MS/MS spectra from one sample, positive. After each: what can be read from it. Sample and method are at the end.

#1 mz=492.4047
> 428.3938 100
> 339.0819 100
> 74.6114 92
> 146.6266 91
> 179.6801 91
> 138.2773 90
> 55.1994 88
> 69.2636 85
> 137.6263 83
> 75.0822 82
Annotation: Tentative composition C30H54NO4+. This scan alone may not settle the call. Some main peaks are unassigned, so the spectrum may be mixed. RT 720 s. Collision energy 23.

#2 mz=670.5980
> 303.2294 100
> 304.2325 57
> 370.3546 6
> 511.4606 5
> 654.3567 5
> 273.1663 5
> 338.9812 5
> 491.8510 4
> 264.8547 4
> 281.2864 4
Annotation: The ion is C40H80NO6+. This scan alone may not settle the call. RT 719 s. Collision energy 23.

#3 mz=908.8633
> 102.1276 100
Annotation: The ion is C57H114NO6+. Likely class: Glycerolipids. This scan alone may not settle the call. RT 728 s. Collision energy 23.

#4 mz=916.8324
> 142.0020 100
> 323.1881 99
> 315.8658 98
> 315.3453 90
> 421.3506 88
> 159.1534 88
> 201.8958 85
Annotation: Tentative composition C58H110NO6+. RT 722 s. Collision energy 23.

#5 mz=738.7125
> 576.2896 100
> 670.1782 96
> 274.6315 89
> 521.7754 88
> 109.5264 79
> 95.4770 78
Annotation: Tentative composition C50H92NO2+. This scan alone may not settle the call. Some main peaks are unassigned, so the spectrum may be mixed. RT 727 s. Collision energy 23.

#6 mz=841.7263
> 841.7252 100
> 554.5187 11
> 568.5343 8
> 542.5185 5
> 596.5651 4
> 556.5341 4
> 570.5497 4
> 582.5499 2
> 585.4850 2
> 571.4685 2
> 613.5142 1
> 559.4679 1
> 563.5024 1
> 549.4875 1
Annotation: The ion is C52H98NaO6+. Another ion of the same compound would help confirm this. RT 722 s. Collision energy 23.

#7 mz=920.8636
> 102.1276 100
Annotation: The ion is C58H114NO6+. This scan alone may not settle the call. RT 722 s. Collision energy 23.

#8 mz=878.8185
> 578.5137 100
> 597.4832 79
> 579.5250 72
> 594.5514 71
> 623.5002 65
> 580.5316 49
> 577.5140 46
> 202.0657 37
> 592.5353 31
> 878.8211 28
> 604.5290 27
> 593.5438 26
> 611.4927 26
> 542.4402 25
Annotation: Tentative composition C55H108NO6+. RT 723 s. Collision energy 23.

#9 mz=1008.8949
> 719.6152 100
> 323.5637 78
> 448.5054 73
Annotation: Tentative composition C65H118NO6+. This scan alone may not settle the call. Some main peaks are unassigned, so the spectrum may be mixed. RT 727 s. Collision energy 23.

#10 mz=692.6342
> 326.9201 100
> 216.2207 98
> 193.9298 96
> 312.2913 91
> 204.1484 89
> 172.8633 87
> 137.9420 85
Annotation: Tentative composition C47H82NO2+. This scan alone may not settle the call. Some main peaks are unassigned, so the spectrum may be mixed. RT 729 s. Collision energy 23.

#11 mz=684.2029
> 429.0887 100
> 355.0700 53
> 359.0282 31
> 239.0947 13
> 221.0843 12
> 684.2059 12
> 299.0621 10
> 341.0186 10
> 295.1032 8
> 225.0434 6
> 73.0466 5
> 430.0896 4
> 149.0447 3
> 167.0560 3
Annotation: Likely siloxane background ion. RT 727 s. Collision energy 23.

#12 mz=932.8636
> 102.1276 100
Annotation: Tentative composition C59H114NO6+. RT 723 s. Collision energy 23.

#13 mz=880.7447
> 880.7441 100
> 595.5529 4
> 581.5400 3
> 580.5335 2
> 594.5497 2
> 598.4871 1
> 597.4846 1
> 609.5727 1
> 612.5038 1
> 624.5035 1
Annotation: Tentative composition C55H100NaO6+. What was isolated is the M+1 isotope of that ion. RT 720 s. Collision energy 23.

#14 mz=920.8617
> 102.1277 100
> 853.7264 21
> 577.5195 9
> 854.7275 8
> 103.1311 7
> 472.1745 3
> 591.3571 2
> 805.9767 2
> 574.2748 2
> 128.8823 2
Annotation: Tentative composition C58H114NO6+. This scan alone may not settle the call. RT 720 s. Collision energy 23.
Annotated peaks: m/z 577.5195 C37H69O4+

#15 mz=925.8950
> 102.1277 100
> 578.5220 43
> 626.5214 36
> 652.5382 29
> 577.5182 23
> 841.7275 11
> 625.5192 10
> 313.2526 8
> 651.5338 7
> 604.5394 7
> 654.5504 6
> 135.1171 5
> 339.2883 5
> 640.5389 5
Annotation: No annotation. RT 723 s. Collision energy 23.

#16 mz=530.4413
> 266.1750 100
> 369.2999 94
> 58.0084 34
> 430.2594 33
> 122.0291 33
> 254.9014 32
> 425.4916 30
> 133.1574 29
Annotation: Tentative composition C30H60NO6+. This scan alone may not settle the call. RT 722 s. Collision energy 23.
Annotated peaks: m/z 369.2999 C22H41O4+; m/z 266.1750 C15H24NO3+

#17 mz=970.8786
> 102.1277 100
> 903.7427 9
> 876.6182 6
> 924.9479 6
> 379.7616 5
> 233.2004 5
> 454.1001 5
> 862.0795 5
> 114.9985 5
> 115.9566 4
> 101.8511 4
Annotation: Tentative composition C62H116NO6+. RT 720 s. Collision energy 23.

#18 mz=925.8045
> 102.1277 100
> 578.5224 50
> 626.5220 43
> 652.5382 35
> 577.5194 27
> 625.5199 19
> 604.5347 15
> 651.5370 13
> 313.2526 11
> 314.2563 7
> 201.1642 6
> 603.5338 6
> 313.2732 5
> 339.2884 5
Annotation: The ion is C59H106NO6+. What was isolated is the M+1 isotope of that ion. RT 724 s. Collision energy 23.

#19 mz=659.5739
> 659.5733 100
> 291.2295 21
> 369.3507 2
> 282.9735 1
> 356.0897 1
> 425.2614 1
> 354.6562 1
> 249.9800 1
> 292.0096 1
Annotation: Probably CE 17:1, C44H76O2, as [M+Na]+. This scan alone may not settle the call. RT 725 s. Collision energy 23.
Annotated peaks: m/z 659.5733 C44H76NaO2+ precursor; m/z 369.3507 C27H45+; m/z 291.2295 C17H32NaO2+

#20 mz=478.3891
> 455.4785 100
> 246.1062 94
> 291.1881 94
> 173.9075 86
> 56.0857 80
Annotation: Tentative composition C29H52NO4+. Some main peaks are unassigned, so the spectrum may be mixed. The spectrum may be mixed. RT 725 s. Collision energy 23.

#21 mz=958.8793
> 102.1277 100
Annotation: The ion is C61H116NO6+. This scan alone may not settle the call. RT 721 s. Collision energy 23.

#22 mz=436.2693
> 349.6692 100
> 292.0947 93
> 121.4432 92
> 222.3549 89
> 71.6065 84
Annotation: Tentative composition C24H38NO6+. This scan alone may not settle the call. Some main peaks are unassigned, so the spectrum may be mixed. RT 727 s. Collision energy 23.

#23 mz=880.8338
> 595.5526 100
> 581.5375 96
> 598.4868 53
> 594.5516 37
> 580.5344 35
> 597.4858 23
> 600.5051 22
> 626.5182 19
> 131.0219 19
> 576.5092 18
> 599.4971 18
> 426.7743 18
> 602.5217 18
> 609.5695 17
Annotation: Tentative composition C55H110NO6+. This scan alone may not settle the call. RT 719 s. Collision energy 23.

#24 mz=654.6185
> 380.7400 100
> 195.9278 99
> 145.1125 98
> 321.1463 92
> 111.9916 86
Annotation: Tentative composition C44H80NO2+. Another ion of the same compound would help confirm this. Some main peaks are unassigned, so the spectrum may be mixed. RT 727 s. Collision energy 23.

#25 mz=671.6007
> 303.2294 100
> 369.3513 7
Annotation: The ion is C40H80NO6+. What was isolated is the M+1 isotope of that ion. The spectrum may be mixed. RT 720 s. Collision energy 23.

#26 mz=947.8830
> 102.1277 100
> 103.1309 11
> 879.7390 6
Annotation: The ion is C60H116NO6+. What was isolated is the M+1 isotope of that ion. RT 726 s. Collision energy 23.

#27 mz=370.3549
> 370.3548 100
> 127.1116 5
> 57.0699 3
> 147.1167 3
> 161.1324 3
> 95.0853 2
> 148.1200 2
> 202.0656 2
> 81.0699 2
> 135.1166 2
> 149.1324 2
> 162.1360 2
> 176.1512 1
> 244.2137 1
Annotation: The ion is C27H45+. What was isolated is the M+1 isotope of that ion. RT 728 s. Collision energy 23.

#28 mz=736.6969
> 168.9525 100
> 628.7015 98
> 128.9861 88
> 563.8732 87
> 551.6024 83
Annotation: Tentative composition C50H90NO2+. This scan alone may not settle the call. Some main peaks are unassigned, so the spectrum may be mixed. RT 721 s. Collision energy 23.

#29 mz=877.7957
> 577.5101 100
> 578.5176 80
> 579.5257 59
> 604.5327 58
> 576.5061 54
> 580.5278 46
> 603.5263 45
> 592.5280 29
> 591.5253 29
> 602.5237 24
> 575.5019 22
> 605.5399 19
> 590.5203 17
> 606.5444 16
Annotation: Tentative composition C54H105N2O6+. Another ion of the same compound would help confirm this. RT 724 s. Collision energy 23.

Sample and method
Organism or sample type: Homo sapiens
Mass spectrometer: Thermo Orbitrap Exploris 240
Preparation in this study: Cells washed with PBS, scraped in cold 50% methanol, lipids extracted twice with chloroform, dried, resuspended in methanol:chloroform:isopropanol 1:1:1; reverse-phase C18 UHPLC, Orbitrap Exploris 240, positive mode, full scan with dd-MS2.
Run details: material: cultured fibroblast cells; treatment: HCMV infection (TB40/E-GFP); time: 24 hours post infection; strain: HFF-hTERT fibroblasts; chromatography: Reversed phase; Phenomenex Kinetex C18 (100 x 2.1mm,2.6um)
Title: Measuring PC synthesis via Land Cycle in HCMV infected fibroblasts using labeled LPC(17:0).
